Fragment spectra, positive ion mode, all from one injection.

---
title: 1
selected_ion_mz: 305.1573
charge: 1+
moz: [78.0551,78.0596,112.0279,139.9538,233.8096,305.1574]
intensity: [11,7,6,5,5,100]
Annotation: Composition C12H26NaO7+; not identified further. Another ion of the same compound would help confirm this. tR 1.2 min.

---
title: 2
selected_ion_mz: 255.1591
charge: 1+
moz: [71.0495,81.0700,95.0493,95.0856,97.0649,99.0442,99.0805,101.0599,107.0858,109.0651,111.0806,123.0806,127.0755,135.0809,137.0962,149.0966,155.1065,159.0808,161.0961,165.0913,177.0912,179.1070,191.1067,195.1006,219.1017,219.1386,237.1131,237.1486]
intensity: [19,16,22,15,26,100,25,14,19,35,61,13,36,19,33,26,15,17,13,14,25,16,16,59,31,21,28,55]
label: ["C4H7O+","C6H9+","C6H7O+","C7H11+","C6H9O+","C5H7O2+","C6H11O+","C5H9O2+","C8H11+","C7H9O+","C7H11O+","C8H11O+","C7H11O2+","C9H11O+","C9H13O+","C10H13O+","C9H15O2+","C11H11O+","C11H13O+","C10H13O2+","C11H13O2+","C11H15O2+","C12H15O2+",null,null,"C14H19O2+",null,"C14H21O3+"]
Annotation: C14H23O4+; most likely C14H22O4 as [M+H]+. No structure assigned. tR 2.5 min.

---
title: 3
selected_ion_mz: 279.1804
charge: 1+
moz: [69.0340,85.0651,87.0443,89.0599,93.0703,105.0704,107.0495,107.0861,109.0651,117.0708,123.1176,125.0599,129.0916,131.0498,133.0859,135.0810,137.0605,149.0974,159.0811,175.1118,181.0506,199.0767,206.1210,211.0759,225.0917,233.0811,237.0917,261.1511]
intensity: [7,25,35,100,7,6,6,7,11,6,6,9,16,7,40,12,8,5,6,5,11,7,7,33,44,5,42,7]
label: ["C4H5O+","C5H9O+","C4H7O2+","C4H9O2+","C7H9+","C8H9+","C7H7O+","C8H11+","C7H9O+","C9H9+","C9H15+","C7H9O2+","C7H13O2+","C9H7O+","C6H13O3+","C9H11O+","C8H9O2+",null,null,"C12H15O+",null,null,null,null,null,null,null,null]
Annotation: C13H27O6+; most likely C13H26O6 as [M+H]+. No structure assigned. tR 2.7 min.

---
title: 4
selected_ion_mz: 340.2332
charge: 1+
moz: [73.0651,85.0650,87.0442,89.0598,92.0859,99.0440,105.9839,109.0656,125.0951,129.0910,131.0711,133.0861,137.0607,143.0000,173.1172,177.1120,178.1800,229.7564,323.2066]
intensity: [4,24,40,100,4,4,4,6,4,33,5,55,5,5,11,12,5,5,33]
label: ["C4H9O+","C5H9O+","C4H7O2+","C4H9O2+",null,"C5H7O2+",null,"C7H9O+",null,"C7H13O2+","C6H11O3+","C6H13O3+","C8H9O2+",null,"C9H17O3+","C8H17O4+",null,null,"C15H31O7+"]
Annotation: Tentatively C=CCOCCOCCOCCOCCOCCOCCO (C15H30O7, [M+NH4]+). Likely class: Organooxygen compounds. tR 2.8 min.
Ranked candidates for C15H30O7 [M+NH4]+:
- 0.54 C=CCOCCOCCOCCOCCOCCOCCO
- 0.04 C=C(C)OCCOCCOCCOCCOCCOCCO
- 0.42 something else

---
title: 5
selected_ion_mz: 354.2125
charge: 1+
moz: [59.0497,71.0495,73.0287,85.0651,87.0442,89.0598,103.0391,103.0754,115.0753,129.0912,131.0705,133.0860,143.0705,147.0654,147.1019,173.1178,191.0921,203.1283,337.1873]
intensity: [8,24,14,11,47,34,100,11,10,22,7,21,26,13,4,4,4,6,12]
label: ["C3H7O+","C4H7O+","C3H5O2+","C5H9O+","C4H7O2+","C4H9O2+","C4H7O3+","C5H11O2+","C6H11O2+","C7H13O2+","C6H11O3+","C6H13O3+","C7H11O3+","C6H11O4+","C7H15O3+","C9H17O3+","C8H15O5+","C10H19O4+",null]
Annotation: Tentatively C=CCOCCOCCOCCOCCOCCOCC(=O)O (C15H28O8, [M+NH4]+). tR 2.9 min.
Ranked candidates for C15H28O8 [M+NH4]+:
- 0.61 C=CCOCCOCCOCCOCCOCCOCC(=O)O
- 0.39 something else

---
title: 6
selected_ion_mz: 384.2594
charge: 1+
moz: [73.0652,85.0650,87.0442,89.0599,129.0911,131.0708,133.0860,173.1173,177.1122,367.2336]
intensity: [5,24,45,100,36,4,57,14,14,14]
label: ["C4H9O+","C5H9O+","C4H7O2+","C4H9O2+","C7H13O2+","C6H11O3+","C6H13O3+","C9H17O3+","C8H17O4+","C17H35O8+"]
Annotation: Tentatively C=CCOCCOCCOCCOCCOCCOCCOCCO (C17H34O8, [M+NH4]+). Likely class: Organooxygen compounds. tR 2.9 min.
Ranked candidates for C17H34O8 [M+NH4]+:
- 0.63 C=CCOCCOCCOCCOCCOCCOCCOCCO
- 0.07 C=C(C)OCCOCCOCCOCCOCCOCCOCCO
- 0.30 something else

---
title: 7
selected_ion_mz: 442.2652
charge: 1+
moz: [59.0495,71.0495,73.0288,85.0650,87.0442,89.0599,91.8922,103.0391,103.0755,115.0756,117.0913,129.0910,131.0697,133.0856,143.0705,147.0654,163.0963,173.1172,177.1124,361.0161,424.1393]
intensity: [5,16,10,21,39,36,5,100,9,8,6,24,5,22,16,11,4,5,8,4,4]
label: ["C3H7O+","C4H7O+","C3H5O2+","C5H9O+","C4H7O2+","C4H9O2+",null,"C4H7O3+","C5H11O2+","C6H11O2+","C6H13O2+","C7H13O2+","C6H11O3+","C6H13O3+","C7H11O3+","C6H11O4+","C7H15O4+","C9H17O3+","C8H17O4+",null,null]
Annotation: [M+NH4]+ of C19H36O10; a weak lead is C=CCOCCOCCOCCOCCOCCOCCOCCOCC(=O)O or something close to it. tR 3.0 min.
Ranked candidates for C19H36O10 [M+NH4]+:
- 0.37 C=CCOCCOCCOCCOCCOCCOCCOCCOCC(=O)O
- 0.63 something else

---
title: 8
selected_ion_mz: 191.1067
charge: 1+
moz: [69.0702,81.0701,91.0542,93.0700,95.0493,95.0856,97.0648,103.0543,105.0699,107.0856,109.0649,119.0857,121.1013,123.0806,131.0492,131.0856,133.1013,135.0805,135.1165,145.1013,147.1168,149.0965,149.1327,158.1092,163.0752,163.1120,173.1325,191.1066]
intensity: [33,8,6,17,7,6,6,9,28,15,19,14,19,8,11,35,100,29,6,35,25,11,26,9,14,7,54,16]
label: ["C5H9+","C6H9+","C7H7+","C7H9+","C6H7O+","C7H11+","C6H9O+","C8H7+","C8H9+","C8H11+","C7H9O+","C9H11+","C9H13+","C8H11O+","C9H7O+","C10H11+","C10H13+","C9H11O+","C10H15+","C11H13+","C11H15+","C10H13O+",null,null,"C10H11O2+","C11H15O+",null,"C12H15O2+ precursor"]
Annotation: C12H15O2+; most likely C12H14O2 as [M+H]+. No structure assigned. tR 3.3 min.
Ranked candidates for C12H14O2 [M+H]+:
- 0.19 Ligustilide, CCCC=C1OC(=O)C2=C1CCC=C2
- 0.81 something else

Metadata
Organism or sample type: Homo sapiens
Acquired on: Q Exactive
Sample: material: skin swab
Study: Pharm vs Control Skin study
